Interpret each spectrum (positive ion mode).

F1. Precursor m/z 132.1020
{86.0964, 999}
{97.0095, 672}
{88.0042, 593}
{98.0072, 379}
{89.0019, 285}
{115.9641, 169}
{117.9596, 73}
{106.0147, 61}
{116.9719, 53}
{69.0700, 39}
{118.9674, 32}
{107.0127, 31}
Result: Precursor loses CH2O2 to 86.0964. [M+H]+ of C6H13NO2; a weak lead is Leucine, CC(C)CC(N)C(=O)O or something close to it. Some main peaks are unassigned, so the spectrum may be mixed. Observed at 409 s.

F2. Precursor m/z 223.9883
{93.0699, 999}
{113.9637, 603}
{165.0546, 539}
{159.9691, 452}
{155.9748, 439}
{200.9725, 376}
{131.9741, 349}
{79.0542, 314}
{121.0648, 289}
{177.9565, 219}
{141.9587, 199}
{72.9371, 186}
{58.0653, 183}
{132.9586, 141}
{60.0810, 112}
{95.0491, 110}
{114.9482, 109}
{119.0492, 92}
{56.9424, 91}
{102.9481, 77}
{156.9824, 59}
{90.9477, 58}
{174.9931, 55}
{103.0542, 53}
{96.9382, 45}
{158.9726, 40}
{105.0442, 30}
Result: Likely inorganic or metal-containing ion. Observed at 410 s.

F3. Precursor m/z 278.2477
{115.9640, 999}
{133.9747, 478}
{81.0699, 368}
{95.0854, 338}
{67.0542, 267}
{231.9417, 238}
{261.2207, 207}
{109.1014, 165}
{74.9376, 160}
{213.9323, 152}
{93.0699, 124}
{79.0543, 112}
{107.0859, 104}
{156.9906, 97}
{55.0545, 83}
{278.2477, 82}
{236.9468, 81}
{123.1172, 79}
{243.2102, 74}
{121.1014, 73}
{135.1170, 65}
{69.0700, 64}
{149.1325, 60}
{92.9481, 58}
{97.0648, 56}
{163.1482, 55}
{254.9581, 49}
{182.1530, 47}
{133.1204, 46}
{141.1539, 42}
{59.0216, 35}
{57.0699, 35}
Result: Precursor loses NH3 to 261.2207. Fragment formulas: 95.0854 C7H11+, 81.0699 C6H9+, 67.0542 C5H7+. Ion formula probably C18H32NO+. Some main peaks are unassigned, so the spectrum may be mixed. Observed at 410 s.

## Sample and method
Species: Mus musculus
MS platform: Q Exactive
Preparation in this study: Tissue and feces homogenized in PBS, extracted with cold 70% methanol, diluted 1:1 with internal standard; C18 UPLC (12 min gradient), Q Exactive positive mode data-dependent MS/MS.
Material: blood serum
Extract: 70% methanol
Project: BAAT knockout mouse metabolome
Accession: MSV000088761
